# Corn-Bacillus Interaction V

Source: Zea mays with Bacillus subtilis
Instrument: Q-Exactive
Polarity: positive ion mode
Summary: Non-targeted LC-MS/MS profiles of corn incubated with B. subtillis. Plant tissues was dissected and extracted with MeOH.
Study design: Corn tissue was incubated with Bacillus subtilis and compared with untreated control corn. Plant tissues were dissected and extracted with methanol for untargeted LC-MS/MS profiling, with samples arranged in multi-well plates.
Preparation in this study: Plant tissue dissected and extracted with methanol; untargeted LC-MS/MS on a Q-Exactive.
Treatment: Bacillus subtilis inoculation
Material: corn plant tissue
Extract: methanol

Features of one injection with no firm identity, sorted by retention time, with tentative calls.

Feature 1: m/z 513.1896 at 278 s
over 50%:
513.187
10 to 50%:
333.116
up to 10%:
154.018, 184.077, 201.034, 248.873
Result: Best ion formula, uncertain: C26H34KO8+. Another ion of the same compound would help confirm this.

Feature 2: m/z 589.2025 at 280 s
over 50%:
161.060 [C10H9O2+], 193.086 [C11H13O3+]
10 to 50%:
133.065 [C9H9O+], 137.061, 147.046, 162.065, 191.072, 215.071 [C13H11O3+], 233.082 [C13H13O4+], 425.156 [C22H26NaO7+ (C9H8O3 lost)]
Result: Best ion formula, uncertain: C31H34NaO10+.

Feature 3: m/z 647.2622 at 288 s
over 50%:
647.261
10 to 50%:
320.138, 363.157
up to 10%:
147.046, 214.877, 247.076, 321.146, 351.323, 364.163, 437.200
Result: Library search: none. Candidate ion formulas, none certain: C27H43N4O12S+ (score 0.09, explains 93%).
